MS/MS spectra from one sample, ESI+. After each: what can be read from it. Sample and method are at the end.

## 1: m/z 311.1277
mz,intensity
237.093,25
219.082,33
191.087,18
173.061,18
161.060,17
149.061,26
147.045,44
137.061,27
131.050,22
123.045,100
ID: Best ion formula, uncertain: C19H19O4+. This spectrum alone may not be enough to confirm it. tR 429 s.

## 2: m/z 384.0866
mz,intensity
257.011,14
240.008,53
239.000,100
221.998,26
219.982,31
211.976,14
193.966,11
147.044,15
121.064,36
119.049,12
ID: Small ions: 121.064 C8H9O+. Tentative formulas, best first: C15H18N3O7S+, score 0.12. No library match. tR 434 s.

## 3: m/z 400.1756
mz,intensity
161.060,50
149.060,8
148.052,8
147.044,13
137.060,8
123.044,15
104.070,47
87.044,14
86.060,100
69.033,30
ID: Likely formula C22H25NO6 ([M+H]+, ion C22H26NO6+). Estimated probability 0.81. tR 436 s.
Peak assignments: 69.033 C4H5O+ | 86.060 C4H8NO+ | 87.044 C4H7O2+ | 104.070 C4H10NO2+ | 123.044 C7H7O2+ | 137.060 C8H9O2+ | 147.044 C9H7O2+ | 149.060 C9H9O2+ | 161.060 C10H9O2+

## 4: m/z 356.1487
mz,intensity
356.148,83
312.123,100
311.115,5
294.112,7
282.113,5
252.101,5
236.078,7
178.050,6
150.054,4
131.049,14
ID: Best ion formula, uncertain: C20H22NO5+. This scan alone may not settle the call. Estimated probability 0.77. tR 440 s.
Peak assignments: 131.049 C9H7O+ | 150.054 C8H8NO2+ | 178.050 C9H8NO3+ (C11H14O2 lost) | 252.101 C16H14NO2+ (C4H8O3 lost) | 294.112 C18H16NO3+ (C2H6O2 lost) | 312.123 C18H18NO4+ (C2H4O lost) | 356.148 C20H22NO5+ (precursor)

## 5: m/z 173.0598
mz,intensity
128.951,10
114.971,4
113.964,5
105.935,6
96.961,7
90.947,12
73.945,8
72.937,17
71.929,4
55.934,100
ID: Best ion formula, uncertain: C11H9O2+. Another ion of the same compound would help confirm this. Some main peaks are unassigned, so the spectrum may be mixed. tR 444 s.

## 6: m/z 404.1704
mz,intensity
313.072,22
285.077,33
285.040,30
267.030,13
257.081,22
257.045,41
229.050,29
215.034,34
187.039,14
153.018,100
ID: Best ion formula, uncertain: C21H26NO7+. Estimated probability 0.75. tR 447 s.
Peak assignments: 153.018 C7H5O4+ | 187.039 C11H7O3+ | 215.034 C12H7O4+ (C9H19NO3 lost) | 257.081 C15H13O4+ (C6H13NO3 lost) | 285.077 C19H11NO2+•

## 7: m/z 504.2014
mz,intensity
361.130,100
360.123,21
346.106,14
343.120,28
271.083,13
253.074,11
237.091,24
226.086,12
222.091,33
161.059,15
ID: Tentative formulas, best first: C29H30NO7+, score 0.89. If right, neutral C29H29NO7, [M+H]+. Under C29H30NO7+: main product ions: 360.123 C22H18NO4+, 346.106 C21H16NO4+, 237.091 C16H13O2+, 226.086 C14H12NO2+, 222.091 C15H12NO+, 161.059 C10H9O2+. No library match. tR 449 s.

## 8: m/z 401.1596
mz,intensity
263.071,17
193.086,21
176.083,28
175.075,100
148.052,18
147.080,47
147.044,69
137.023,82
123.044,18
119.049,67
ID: Likely formula C22H24O7 ([M+H]+, ion C22H25O7+). Estimated probability 0.74. tR 452 s.
Peak assignments: 119.049 C8H7O+ | 123.044 C7H7O2+ | 137.023 C7H5O3+ | 147.044 C9H7O2+ | 147.080 C10H11O+ | 148.052 C9H8O2+• | 175.075 C11H11O2+ | 176.083 C11H12O2+• | 193.086 C11H13O3+

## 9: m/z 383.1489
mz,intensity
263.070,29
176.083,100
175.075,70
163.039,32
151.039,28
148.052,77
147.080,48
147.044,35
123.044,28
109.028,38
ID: Likely formula C22H22O6 ([M+H]+, ion C22H23O6+). Estimated probability 0.80. tR 454 s.
Peak assignments: 109.028 C6H5O2+ | 123.044 C7H7O2+ | 147.044 C9H7O2+ | 147.080 C10H11O+ | 148.052 C9H8O2+• | 151.039 C8H7O3+ | 163.039 C9H7O3+ | 175.075 C11H11O2+ | 176.083 C11H12O2+• | 263.070 C17H11O3+ (C5H12O3 lost)

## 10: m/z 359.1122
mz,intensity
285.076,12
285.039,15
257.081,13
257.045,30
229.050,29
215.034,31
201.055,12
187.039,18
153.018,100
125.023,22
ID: Likely formula C19H18O7 ([M+H]+, ion C19H19O7+). Estimated probability 0.82. tR 455 s.
Peak assignments: 125.023 C6H5O3+ | 153.018 C7H5O4+ | 187.039 C11H7O3+ (C8H12O4 lost) | 201.055 C12H9O3+ (C7H10O4 lost) | 215.034 C12H7O4+ (C7H12O3 lost) | 229.050 C13H9O4+ (C6H10O3 lost) | 257.045 C14H9O5+ (C5H10O2 lost) | 257.081 C15H13O4+ (C4H6O3 lost) | 285.039 C15H9O6+ (C4H10O lost)

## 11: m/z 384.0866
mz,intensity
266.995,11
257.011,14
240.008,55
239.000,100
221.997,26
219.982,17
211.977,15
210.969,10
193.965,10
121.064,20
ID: Small ions: 121.064 C8H9O+. Tentative formulas, best first: C15H18N3O7S+, score 0.15. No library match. tR 455 s.

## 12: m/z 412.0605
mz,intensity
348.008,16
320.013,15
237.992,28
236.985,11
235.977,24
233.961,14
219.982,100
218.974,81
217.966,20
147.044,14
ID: Tentative formulas, best first: C14H19N3NaO6S2+, score 0.23. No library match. tR 458 s.

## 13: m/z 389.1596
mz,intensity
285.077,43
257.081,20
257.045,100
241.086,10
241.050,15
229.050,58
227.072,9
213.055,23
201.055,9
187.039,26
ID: The ion is C21H25O7+. tR 464 s.

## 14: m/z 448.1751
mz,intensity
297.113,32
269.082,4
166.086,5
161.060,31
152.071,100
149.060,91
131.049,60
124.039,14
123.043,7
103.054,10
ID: Small ions: 166.086 C9H12NO2+, 152.071 C8H10NO2+, 124.039 C6H6NO2+, 123.043 C7H7O2+, 103.054 C8H7+. Tentative formulas, best first: C18H30N3O8S+, score 0.48. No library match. tR 466 s.

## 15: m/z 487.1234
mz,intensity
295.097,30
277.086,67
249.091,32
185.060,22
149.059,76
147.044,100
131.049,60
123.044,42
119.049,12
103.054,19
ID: Best ion formula, uncertain: C24H23O11+. Estimated probability 0.88. tR 470 s.
Peak assignments: 103.054 C8H7+ | 119.049 C8H7O+ | 123.044 C7H7O2+ | 131.049 C9H7O+ | 147.044 C9H7O2+ | 149.059 C9H9O2+ | 185.060 C12H9O2+ | 249.091 C17H13O2+

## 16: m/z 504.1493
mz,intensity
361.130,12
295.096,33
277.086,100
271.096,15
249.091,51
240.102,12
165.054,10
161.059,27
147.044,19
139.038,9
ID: Best ion formula, uncertain: C24H26NO11+. Another ion of the same compound would help confirm this. Estimated probability 0.73. tR 472 s.
Peak assignments: 139.038 C7H7O3+ | 147.044 C9H7O2+ | 161.059 C10H9O2+ | 165.054 C9H9O3+ | 240.102 C15H14NO2+ | 249.091 C17H13O2+ | 271.096 C16H15O4+ | 277.086 C18H13O3+ | 295.096 C18H15O4+ | 361.130 C22H19NO4+•

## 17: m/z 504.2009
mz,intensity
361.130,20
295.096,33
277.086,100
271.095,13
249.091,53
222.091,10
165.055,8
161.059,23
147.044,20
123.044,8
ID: Small ions: 123.044 C7H7O2+. Tentative formulas, best first: C21H34N3O9S+, score 0.11. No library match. tR 472 s.

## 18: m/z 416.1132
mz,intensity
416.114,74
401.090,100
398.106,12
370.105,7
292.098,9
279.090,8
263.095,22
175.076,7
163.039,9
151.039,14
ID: No confident formula. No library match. tR 477 s.

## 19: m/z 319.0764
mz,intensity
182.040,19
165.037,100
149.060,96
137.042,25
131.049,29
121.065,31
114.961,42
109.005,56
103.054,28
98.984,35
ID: Small ions: 103.054 C8H7+. Tentative formulas, best first: C13H20O5PS+, score 0.25; C18H16NaO2S+, score 0.14; C14H20ClO4S+, score 0.12. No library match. tR 482 s.

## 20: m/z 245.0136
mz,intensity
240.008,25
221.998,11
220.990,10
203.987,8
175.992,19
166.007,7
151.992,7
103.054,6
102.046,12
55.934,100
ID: Likely iron adduct ion: FeC11H11NO2+. Estimated probability 0.69. tR 483 s.

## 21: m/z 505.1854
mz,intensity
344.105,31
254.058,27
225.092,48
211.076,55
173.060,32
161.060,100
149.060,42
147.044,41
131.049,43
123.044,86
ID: Best ion formula, uncertain: C29H29O8+. Estimated probability 0.60. tR 484 s.
Peak assignments: 123.044 C7H7O2+ | 131.049 C9H7O+ | 147.044 C9H7O2+ | 149.060 C9H9O2+ | 161.060 C10H9O2+ | 173.060 C11H9O2+ | 211.076 C14H11O2+ | 254.058 C15H10O4+•

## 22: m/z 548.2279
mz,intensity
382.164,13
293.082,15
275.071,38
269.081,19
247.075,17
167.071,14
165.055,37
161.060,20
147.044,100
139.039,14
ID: Small ions: 139.039 C7H7O3+. No confident formula. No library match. tR 485 s.

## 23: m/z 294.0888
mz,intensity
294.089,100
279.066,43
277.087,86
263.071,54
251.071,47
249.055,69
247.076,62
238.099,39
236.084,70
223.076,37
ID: No confident formula. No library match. tR 492 s.

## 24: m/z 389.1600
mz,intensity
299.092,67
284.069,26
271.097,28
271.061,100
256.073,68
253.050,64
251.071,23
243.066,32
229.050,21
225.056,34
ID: Best ion formula, uncertain: C21H25O7+. tR 494 s.

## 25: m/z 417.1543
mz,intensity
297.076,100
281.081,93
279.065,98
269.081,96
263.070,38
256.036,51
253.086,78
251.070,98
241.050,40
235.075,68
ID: Likely formula C22H24O8 ([M+H]+, ion C22H25O8+). Estimated probability 0.81. tR 500 s.
Peak assignments: 235.075 C16H11O2+ (C6H14O6 lost) | 241.050 C14H9O4+ (C8H16O4 lost) | 251.070 C16H11O3+ (C6H14O5 lost) | 253.086 C16H13O3+ (C6H12O5 lost) | 256.036 C14H8O5+• | 269.081 C16H13O4+ (C6H12O4 lost) | 281.081 C17H13O4+ (C5H12O4 lost) | 297.076 C17H13O5+ (C5H12O3 lost)

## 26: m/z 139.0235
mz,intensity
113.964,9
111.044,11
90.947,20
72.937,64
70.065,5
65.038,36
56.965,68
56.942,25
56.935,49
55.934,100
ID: Likely inorganic or metal-containing ion. Estimated probability 0.65. tR 502 s.

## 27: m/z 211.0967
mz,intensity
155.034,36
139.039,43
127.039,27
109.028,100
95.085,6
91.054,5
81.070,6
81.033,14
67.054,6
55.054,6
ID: Likely formula C11H14O4 ([M+H]+, ion C11H15O4+). Estimated probability 0.75. tR 507 s.
Peak assignments: 55.054 C4H7+ (C7H8O4 lost) | 67.054 C5H7+ (C6H8O4 lost) | 81.033 C5H5O+ (C6H10O3 lost) | 81.070 C6H9+ (C5H6O4 lost) | 91.054 C7H7+ (C4H8O4 lost) | 95.085 C7H11+ (C4H4O4 lost) | 109.028 C6H5O2+ (C5H10O2 lost) | 127.039 C6H7O3+ (C5H8O lost) | 139.039 C7H7O3+ (C4H8O lost) | 155.034 C7H7O4+ (C4H8 lost)

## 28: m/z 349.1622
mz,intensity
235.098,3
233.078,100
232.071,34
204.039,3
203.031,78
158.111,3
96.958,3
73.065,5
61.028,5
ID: Tentative formulas, best first: C17H26NaO6+, score 0.25; C14H30KO7+, score 0.10. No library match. tR 507 s.

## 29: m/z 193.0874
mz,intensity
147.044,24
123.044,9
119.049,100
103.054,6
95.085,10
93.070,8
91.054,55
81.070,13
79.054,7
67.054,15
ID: Losses from the precursor: C2H6O to 147.044. Small ions: 123.044 C7H7O2+, 103.054 C8H7+, 95.085 C7H11+, 93.070 C7H9+, 91.054 C7H7+, 81.070 C6H9+, 79.054 C6H7+, 67.054 C5H7+. No confident formula. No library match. tR 508 s.

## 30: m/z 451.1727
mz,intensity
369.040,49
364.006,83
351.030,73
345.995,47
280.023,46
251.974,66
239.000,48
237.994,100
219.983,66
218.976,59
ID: Best ion formula, uncertain: C24H28NaO7+. Another ion of the same compound would help confirm this. Some main peaks are unassigned, so the spectrum may be mixed. tR 509 s.

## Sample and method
Organism: Piper
Instrument: Orbitrap ID-X
Preparation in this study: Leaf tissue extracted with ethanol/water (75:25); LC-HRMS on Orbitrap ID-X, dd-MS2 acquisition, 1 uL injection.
Extract: ethanol/water 75:25
Method: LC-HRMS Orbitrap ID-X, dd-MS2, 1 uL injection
Material: leaf
Title: Piper Plants LC-HRMS Screening
Accession: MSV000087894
